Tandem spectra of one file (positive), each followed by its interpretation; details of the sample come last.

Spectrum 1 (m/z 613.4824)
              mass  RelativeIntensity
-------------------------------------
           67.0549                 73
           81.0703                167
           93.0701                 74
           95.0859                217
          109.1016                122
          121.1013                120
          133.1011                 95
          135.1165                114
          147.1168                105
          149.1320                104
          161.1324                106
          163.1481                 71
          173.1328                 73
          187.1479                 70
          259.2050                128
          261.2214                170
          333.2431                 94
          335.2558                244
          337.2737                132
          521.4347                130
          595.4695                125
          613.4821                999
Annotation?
Ion formula C39H65O5+; adduct and structure open. Likely class: Glycerolipids. Elutes at 420 s.
Assigned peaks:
m/z 613.4821 C39H65O5+ (precursor)
m/z 595.4695 C39H63O4+
m/z 521.4347 C36H57O2+
m/z 337.2737 C21H37O3+
m/z 333.2431 C21H33O3+
m/z 261.2214 C18H29O+
m/z 259.2050 C18H27O+
m/z 187.1479 C14H19+
m/z 173.1328 C13H17+
m/z 163.1481 C12H19+
m/z 161.1324 C12H17+
m/z 149.1320 C11H17+
m/z 147.1168 C11H15+
m/z 135.1165 C10H15+
m/z 133.1011 C10H13+
m/z 121.1013 C9H13+
m/z 109.1016 C8H13+
m/z 95.0859 C7H11+
m/z 93.0701 C7H9+
m/z 81.0703 C6H9+
m/z 67.0549 C5H7+

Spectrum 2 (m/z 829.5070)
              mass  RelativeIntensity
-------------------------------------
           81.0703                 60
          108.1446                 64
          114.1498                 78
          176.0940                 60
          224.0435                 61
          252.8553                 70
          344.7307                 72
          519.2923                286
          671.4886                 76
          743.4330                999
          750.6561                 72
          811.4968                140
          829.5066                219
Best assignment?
Mass differences fit H2O to 811.4968. Low-mass fragments fit 81.0703 C6H9+. Elutes at 417 s.

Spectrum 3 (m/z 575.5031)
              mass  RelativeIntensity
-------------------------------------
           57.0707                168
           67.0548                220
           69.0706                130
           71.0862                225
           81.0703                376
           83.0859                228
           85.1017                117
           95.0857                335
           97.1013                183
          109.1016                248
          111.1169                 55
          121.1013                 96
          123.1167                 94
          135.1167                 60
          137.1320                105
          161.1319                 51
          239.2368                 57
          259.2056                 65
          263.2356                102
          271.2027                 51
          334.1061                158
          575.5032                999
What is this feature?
Likely formula C37H68O5 ([M+H-H2O]+, ion C37H67O4+). Elutes at 414 s.
Assigned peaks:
m/z 575.5032 C37H67O4+ (precursor)
m/z 263.2356 C18H31O+
m/z 259.2056 C18H27O+
m/z 239.2368 C16H31O+
m/z 161.1319 C12H17+
m/z 137.1320 C10H17+
m/z 135.1167 C10H15+
m/z 123.1167 C9H15+
m/z 121.1013 C9H13+
m/z 111.1169 C8H15+
m/z 109.1016 C8H13+
m/z 97.1013 C7H13+
m/z 95.0857 C7H11+
m/z 85.1017 C6H13+
m/z 83.0859 C6H11+
m/z 81.0703 C6H9+
m/z 71.0862 C5H11+
m/z 69.0706 C5H9+
m/z 67.0548 C5H7+
m/z 57.0707 C4H9+

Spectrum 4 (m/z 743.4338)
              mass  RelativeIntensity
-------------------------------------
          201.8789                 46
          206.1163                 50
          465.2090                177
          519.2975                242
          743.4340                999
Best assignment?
Best ion formula, uncertain: C40H64NaO11+. A better scan would help confirm this. Elutes at 423 s.
Assigned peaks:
m/z 743.4340 C40H64NaO11+ (precursor)
m/z 519.2975 C29H43O8+
m/z 465.2090 C22H34NaO9+

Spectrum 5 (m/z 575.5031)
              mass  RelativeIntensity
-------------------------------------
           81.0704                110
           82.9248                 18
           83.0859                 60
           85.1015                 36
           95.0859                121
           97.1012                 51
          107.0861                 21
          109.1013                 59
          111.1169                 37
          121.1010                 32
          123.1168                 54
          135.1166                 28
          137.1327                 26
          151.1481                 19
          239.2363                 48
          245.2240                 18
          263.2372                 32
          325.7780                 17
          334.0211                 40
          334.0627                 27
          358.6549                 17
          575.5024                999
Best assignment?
Likely formula C37H68O5 ([M+H-H2O]+, ion C37H67O4+). Likely class: Glycerolipids. Elutes at 418 s.
Assigned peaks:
m/z 575.5024 C37H67O4+ (precursor)
m/z 263.2372 C18H31O+
m/z 239.2363 C16H31O+
m/z 151.1481 C11H19+
m/z 137.1327 C10H17+
m/z 135.1166 C10H15+
m/z 123.1168 C9H15+
m/z 121.1010 C9H13+
m/z 111.1169 C8H15+
m/z 109.1013 C8H13+
m/z 107.0861 C8H11+
m/z 97.1012 C7H13+
m/z 95.0859 C7H11+
m/z 85.1015 C6H13+
m/z 83.0859 C6H11+
m/z 81.0704 C6H9+

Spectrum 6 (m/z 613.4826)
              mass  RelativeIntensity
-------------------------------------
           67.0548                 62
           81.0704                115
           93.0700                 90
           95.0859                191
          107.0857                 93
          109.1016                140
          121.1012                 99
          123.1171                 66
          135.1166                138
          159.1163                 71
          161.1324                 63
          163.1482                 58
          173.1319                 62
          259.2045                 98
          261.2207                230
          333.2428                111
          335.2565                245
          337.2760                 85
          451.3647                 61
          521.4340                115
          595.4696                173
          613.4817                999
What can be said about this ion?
Best ion formula, uncertain: C39H65O5+. Elutes at 413 s.
Assigned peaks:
m/z 613.4817 C39H65O5+ (precursor)
m/z 595.4696 C39H63O4+
m/z 521.4340 C36H57O2+
m/z 335.2565 C21H35O3+
m/z 333.2428 C21H33O3+
m/z 261.2207 C18H29O+
m/z 259.2045 C18H27O+
m/z 173.1319 C13H17+
m/z 163.1482 C12H19+
m/z 161.1324 C12H17+
m/z 159.1163 C12H15+
m/z 135.1166 C10H15+
m/z 123.1171 C9H15+
m/z 121.1012 C9H13+
m/z 109.1016 C8H13+
m/z 107.0857 C8H11+
m/z 95.0859 C7H11+
m/z 93.0700 C7H9+
m/z 81.0704 C6H9+
m/z 67.0548 C5H7+

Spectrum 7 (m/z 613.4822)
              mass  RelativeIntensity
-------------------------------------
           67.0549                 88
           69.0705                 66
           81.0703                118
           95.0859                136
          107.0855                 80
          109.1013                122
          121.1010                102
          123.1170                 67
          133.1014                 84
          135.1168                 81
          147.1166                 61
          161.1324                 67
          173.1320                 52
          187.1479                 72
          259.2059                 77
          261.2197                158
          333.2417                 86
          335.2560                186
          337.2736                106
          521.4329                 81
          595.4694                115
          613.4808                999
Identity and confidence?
Ion formula C39H65O5+; adduct and structure open. Likely class: Glycerolipids. Elutes at 421 s.
Assigned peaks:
m/z 613.4808 C39H65O5+ (precursor)
m/z 595.4694 C39H63O4+
m/z 521.4329 C36H57O2+
m/z 337.2736 C21H37O3+
m/z 333.2417 C21H33O3+
m/z 259.2059 C18H27O+
m/z 187.1479 C14H19+
m/z 173.1320 C13H17+
m/z 161.1324 C12H17+
m/z 147.1166 C11H15+
m/z 135.1168 C10H15+
m/z 133.1014 C10H13+
m/z 123.1170 C9H15+
m/z 121.1010 C9H13+
m/z 109.1013 C8H13+
m/z 107.0855 C8H11+
m/z 95.0859 C7H11+
m/z 81.0703 C6H9+
m/z 69.0705 C5H9+
m/z 67.0549 C5H7+

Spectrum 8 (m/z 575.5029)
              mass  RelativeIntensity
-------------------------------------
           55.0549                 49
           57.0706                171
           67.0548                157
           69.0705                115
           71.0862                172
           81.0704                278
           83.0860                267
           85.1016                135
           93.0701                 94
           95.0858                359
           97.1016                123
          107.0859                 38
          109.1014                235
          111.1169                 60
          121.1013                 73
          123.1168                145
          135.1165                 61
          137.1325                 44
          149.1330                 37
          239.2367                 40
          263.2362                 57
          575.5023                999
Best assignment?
Likely formula C37H68O5 ([M+H-H2O]+, ion C37H67O4+). Elutes at 422 s.
Assigned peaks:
m/z 575.5023 C37H67O4+ (precursor)
m/z 263.2362 C18H31O+
m/z 239.2367 C16H31O+
m/z 149.1330 C11H17+
m/z 137.1325 C10H17+
m/z 135.1165 C10H15+
m/z 123.1168 C9H15+
m/z 121.1013 C9H13+
m/z 111.1169 C8H15+
m/z 109.1014 C8H13+
m/z 107.0859 C8H11+
m/z 97.1016 C7H13+
m/z 95.0858 C7H11+
m/z 93.0701 C7H9+
m/z 85.1016 C6H13+
m/z 83.0860 C6H11+
m/z 81.0704 C6H9+
m/z 71.0862 C5H11+
m/z 69.0705 C5H9+
m/z 67.0548 C5H7+
m/z 57.0706 C4H9+
m/z 55.0549 C4H7+

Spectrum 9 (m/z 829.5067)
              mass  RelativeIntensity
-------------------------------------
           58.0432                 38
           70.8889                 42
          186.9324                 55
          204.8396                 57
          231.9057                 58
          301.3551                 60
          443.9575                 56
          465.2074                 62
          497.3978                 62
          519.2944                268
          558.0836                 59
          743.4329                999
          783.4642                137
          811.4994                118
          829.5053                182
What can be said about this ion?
Mass differences fit H2O to 811.4994, C2H6O to 783.4642. Elutes at 423 s.

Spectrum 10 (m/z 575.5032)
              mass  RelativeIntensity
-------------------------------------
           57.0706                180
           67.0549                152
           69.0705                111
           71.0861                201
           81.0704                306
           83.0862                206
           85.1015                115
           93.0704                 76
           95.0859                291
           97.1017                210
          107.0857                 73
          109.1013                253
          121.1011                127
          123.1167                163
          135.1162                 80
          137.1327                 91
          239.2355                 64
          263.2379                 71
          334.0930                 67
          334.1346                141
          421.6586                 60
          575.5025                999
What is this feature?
Likely formula C37H68O5 ([M+H-H2O]+, ion C37H67O4+). Elutes at 414 s.
Assigned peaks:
m/z 575.5025 C37H67O4+ (precursor)
m/z 263.2379 C18H31O+
m/z 137.1327 C10H17+
m/z 135.1162 C10H15+
m/z 123.1167 C9H15+
m/z 121.1011 C9H13+
m/z 109.1013 C8H13+
m/z 107.0857 C8H11+
m/z 97.1017 C7H13+
m/z 95.0859 C7H11+
m/z 93.0704 C7H9+
m/z 85.1015 C6H13+
m/z 83.0862 C6H11+
m/z 81.0704 C6H9+
m/z 71.0861 C5H11+
m/z 69.0705 C5H9+
m/z 67.0549 C5H7+
m/z 57.0706 C4H9+

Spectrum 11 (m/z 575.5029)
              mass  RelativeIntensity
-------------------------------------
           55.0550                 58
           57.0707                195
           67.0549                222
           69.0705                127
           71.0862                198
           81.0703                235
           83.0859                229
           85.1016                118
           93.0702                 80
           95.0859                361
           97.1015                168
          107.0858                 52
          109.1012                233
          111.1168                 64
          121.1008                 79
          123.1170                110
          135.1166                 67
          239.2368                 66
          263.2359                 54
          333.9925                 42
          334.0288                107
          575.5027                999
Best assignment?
Likely formula C37H68O5 ([M+H-H2O]+, ion C37H67O4+). Elutes at 423 s.
Assigned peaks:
m/z 575.5027 C37H67O4+ (precursor)
m/z 263.2359 C18H31O+
m/z 239.2368 C16H31O+
m/z 135.1166 C10H15+
m/z 123.1170 C9H15+
m/z 121.1008 C9H13+
m/z 111.1168 C8H15+
m/z 109.1012 C8H13+
m/z 107.0858 C8H11+
m/z 97.1015 C7H13+
m/z 95.0859 C7H11+
m/z 93.0702 C7H9+
m/z 85.1016 C6H13+
m/z 83.0859 C6H11+
m/z 81.0703 C6H9+
m/z 71.0862 C5H11+
m/z 69.0705 C5H9+
m/z 67.0549 C5H7+
m/z 57.0707 C4H9+
m/z 55.0550 C4H7+

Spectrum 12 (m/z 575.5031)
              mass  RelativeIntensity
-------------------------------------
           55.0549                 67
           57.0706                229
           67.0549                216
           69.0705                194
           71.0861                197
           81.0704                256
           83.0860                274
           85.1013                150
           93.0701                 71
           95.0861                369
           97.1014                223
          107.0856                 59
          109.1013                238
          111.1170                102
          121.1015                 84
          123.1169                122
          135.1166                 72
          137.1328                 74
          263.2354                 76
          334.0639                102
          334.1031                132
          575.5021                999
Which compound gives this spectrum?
Likely formula C37H68O5 ([M+H-H2O]+, ion C37H67O4+). Elutes at 421 s.
Assigned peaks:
m/z 575.5021 C37H67O4+ (precursor)
m/z 137.1328 C10H17+
m/z 135.1166 C10H15+
m/z 123.1169 C9H15+
m/z 121.1015 C9H13+
m/z 111.1170 C8H15+
m/z 109.1013 C8H13+
m/z 107.0856 C8H11+
m/z 97.1014 C7H13+
m/z 95.0861 C7H11+
m/z 93.0701 C7H9+
m/z 85.1013 C6H13+
m/z 83.0860 C6H11+
m/z 81.0704 C6H9+
m/z 71.0861 C5H11+
m/z 69.0705 C5H9+
m/z 67.0549 C5H7+
m/z 57.0706 C4H9+
m/z 55.0549 C4H7+

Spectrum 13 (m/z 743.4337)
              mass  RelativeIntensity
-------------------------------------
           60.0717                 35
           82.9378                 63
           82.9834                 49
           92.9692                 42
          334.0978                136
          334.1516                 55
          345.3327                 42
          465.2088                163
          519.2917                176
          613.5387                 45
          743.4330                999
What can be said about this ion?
Best ion formula, uncertain: C40H64NaO11+. A better scan would help confirm this. Elutes at 423 s.
Assigned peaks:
m/z 743.4330 C40H64NaO11+ (precursor)
m/z 519.2917 C27H44NaO8+
m/z 465.2088 C22H34NaO9+

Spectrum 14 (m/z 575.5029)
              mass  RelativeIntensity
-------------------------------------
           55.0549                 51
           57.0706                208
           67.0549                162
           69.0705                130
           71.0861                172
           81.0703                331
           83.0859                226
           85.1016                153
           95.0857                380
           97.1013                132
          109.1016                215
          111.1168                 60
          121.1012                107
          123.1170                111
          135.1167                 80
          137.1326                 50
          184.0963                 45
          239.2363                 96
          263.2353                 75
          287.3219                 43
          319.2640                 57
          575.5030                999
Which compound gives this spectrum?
Likely formula C37H68O5 ([M+H-H2O]+, ion C37H67O4+). Elutes at 421 s.
Assigned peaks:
m/z 575.5030 C37H67O4+ (precursor)
m/z 319.2640 C21H35O2+
m/z 239.2363 C16H31O+
m/z 137.1326 C10H17+
m/z 135.1167 C10H15+
m/z 123.1170 C9H15+
m/z 121.1012 C9H13+
m/z 111.1168 C8H15+
m/z 109.1016 C8H13+
m/z 97.1013 C7H13+
m/z 95.0857 C7H11+
m/z 85.1016 C6H13+
m/z 83.0859 C6H11+
m/z 81.0703 C6H9+
m/z 71.0861 C5H11+
m/z 69.0705 C5H9+
m/z 67.0549 C5H7+
m/z 57.0706 C4H9+
m/z 55.0549 C4H7+

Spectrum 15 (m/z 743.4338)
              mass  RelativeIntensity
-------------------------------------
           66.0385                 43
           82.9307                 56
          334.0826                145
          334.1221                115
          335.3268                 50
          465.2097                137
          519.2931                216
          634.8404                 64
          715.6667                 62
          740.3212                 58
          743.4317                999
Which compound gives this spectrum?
Ranked ion formulas (unconfirmed): C40H64NaO11+ 0.30. Elutes at 417 s.

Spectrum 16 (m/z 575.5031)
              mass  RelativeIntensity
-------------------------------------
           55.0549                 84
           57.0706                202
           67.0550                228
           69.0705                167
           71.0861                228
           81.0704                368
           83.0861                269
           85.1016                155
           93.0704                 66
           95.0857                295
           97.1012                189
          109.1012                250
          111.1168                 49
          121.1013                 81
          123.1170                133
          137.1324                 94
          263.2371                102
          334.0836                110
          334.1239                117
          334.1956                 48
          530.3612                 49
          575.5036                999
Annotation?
Likely formula C37H68O5 ([M+H-H2O]+, ion C37H67O4+). Elutes at 420 s.
Assigned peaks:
m/z 575.5036 C37H67O4+ (precursor)
m/z 263.2371 C18H31O+
m/z 137.1324 C10H17+
m/z 123.1170 C9H15+
m/z 121.1013 C9H13+
m/z 111.1168 C8H15+
m/z 109.1012 C8H13+
m/z 97.1012 C7H13+
m/z 95.0857 C7H11+
m/z 93.0704 C7H9+
m/z 85.1016 C6H13+
m/z 83.0861 C6H11+
m/z 81.0704 C6H9+
m/z 71.0861 C5H11+
m/z 69.0705 C5H9+
m/z 67.0550 C5H7+
m/z 57.0706 C4H9+
m/z 55.0549 C4H7+

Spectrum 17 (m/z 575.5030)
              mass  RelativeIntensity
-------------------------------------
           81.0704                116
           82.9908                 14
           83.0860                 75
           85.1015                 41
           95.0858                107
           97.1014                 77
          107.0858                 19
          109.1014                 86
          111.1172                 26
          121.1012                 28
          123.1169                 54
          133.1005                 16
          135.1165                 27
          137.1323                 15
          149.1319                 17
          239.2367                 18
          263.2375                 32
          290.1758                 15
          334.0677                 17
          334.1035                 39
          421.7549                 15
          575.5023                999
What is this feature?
Likely formula C37H68O5 ([M+H-H2O]+, ion C37H67O4+). Likely class: Glycerolipids. Elutes at 425 s.
Assigned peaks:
m/z 575.5023 C37H67O4+ (precursor)
m/z 263.2375 C18H31O+
m/z 239.2367 C16H31O+
m/z 149.1319 C11H17+
m/z 137.1323 C10H17+
m/z 135.1165 C10H15+
m/z 133.1005 C10H13+
m/z 123.1169 C9H15+
m/z 121.1012 C9H13+
m/z 111.1172 C8H15+
m/z 109.1014 C8H13+
m/z 107.0858 C8H11+
m/z 97.1014 C7H13+
m/z 95.0858 C7H11+
m/z 85.1015 C6H13+
m/z 83.0860 C6H11+
m/z 81.0704 C6H9+

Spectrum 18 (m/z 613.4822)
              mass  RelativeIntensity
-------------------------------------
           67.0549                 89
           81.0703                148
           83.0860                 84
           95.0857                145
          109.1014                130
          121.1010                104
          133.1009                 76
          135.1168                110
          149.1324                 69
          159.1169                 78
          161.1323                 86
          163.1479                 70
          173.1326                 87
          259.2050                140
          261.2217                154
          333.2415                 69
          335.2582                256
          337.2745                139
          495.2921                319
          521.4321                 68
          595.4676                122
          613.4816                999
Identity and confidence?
Ion formula C39H65O5+; adduct and structure open. Likely class: Glycerolipids. Elutes at 424 s.
Assigned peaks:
m/z 613.4816 C39H65O5+ (precursor)
m/z 337.2745 C21H37O3+
m/z 335.2582 C21H35O3+
m/z 333.2415 C21H33O3+
m/z 261.2217 C18H29O+
m/z 259.2050 C18H27O+
m/z 173.1326 C13H17+
m/z 163.1479 C12H19+
m/z 161.1323 C12H17+
m/z 159.1169 C12H15+
m/z 149.1324 C11H17+
m/z 135.1168 C10H15+
m/z 133.1009 C10H13+
m/z 121.1010 C9H13+
m/z 109.1014 C8H13+
m/z 95.0857 C7H11+
m/z 83.0860 C6H11+
m/z 81.0703 C6H9+
m/z 67.0549 C5H7+

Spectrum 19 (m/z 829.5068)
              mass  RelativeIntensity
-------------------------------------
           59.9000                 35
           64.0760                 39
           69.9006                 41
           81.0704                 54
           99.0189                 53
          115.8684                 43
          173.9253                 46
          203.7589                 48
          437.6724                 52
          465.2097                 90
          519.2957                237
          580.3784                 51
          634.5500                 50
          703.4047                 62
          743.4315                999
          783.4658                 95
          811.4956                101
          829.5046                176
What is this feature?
Mass differences fit H2O to 811.4956. Low-mass fragments fit 99.0189 C3H3N2O2+, 81.0704 C6H9+. Elutes at 424 s.

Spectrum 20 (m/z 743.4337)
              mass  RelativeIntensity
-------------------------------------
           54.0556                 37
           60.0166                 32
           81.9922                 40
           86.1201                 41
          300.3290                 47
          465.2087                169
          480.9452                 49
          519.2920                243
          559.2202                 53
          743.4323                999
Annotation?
Best ion formula, uncertain: C40H64NaO11+. Elutes at 424 s.
Assigned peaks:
m/z 743.4323 C40H64NaO11+ (precursor)
m/z 519.2920 C27H44NaO8+
m/z 465.2087 C22H34NaO9+
Possible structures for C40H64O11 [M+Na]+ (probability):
cumingianoside E, CC(=O)OCC1OC(OC2CC3C(C)(C)C(OC(C)=O)CCC3(C)C3CCC45CC4(CCC5C(C)CC(O)C4OC4(C)C)C23C)C(O)C(O)C1O: 27%
cumingianoside D, C=C(C)C(O)C(O)CC(C)C1CCC23CC12CCC1C2(C)CCC(OC(C)=O)C(C)(C)C2CC(OC2OC(COC(C)=O)C(O)C(O)C2O)C13C: 5%
something else: 68%

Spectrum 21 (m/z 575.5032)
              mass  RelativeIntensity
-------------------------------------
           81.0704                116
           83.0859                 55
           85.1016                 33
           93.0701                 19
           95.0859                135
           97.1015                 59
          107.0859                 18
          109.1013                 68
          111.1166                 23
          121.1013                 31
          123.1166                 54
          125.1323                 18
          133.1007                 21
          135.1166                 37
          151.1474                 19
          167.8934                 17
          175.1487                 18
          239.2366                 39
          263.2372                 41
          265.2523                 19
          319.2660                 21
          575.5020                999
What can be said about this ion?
Likely formula C37H68O5 ([M+H-H2O]+, ion C37H67O4+). Likely class: Glycerolipids. Elutes at 417 s.
Assigned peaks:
m/z 575.5020 C37H67O4+ (precursor)
m/z 265.2523 C18H33O+
m/z 263.2372 C18H31O+
m/z 239.2366 C16H31O+
m/z 175.1487 C13H19+
m/z 151.1474 C11H19+
m/z 135.1166 C10H15+
m/z 133.1007 C10H13+
m/z 125.1323 C9H17+
m/z 123.1166 C9H15+
m/z 121.1013 C9H13+
m/z 111.1166 C8H15+
m/z 109.1013 C8H13+
m/z 107.0859 C8H11+
m/z 97.1015 C7H13+
m/z 95.0859 C7H11+
m/z 93.0701 C7H9+
m/z 85.1016 C6H13+
m/z 83.0859 C6H11+
m/z 81.0704 C6H9+

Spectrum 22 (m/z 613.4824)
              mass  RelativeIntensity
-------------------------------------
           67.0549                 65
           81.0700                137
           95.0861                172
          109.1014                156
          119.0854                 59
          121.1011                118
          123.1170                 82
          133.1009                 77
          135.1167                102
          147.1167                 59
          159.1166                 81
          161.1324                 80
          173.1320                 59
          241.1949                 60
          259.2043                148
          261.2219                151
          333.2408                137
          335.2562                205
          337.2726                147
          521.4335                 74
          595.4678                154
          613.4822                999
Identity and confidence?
Ion formula C39H65O5+; adduct and structure open. Likely class: Glycerolipids. Elutes at 422 s.
Assigned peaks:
m/z 613.4822 C39H65O5+ (precursor)
m/z 521.4335 C36H57O2+
m/z 337.2726 C21H37O3+
m/z 333.2408 C21H33O3+
m/z 261.2219 C18H29O+
m/z 259.2043 C18H27O+
m/z 241.1949 C18H25+
m/z 173.1320 C13H17+
m/z 161.1324 C12H17+
m/z 159.1166 C12H15+
m/z 147.1167 C11H15+
m/z 135.1167 C10H15+
m/z 133.1009 C10H13+
m/z 123.1170 C9H15+
m/z 121.1011 C9H13+
m/z 119.0854 C9H11+
m/z 109.1014 C8H13+
m/z 95.0861 C7H11+
m/z 81.0700 C6H9+
m/z 67.0549 C5H7+

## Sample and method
Source: Tilia americana
Acquired on: Orbitrap Fusion
Sample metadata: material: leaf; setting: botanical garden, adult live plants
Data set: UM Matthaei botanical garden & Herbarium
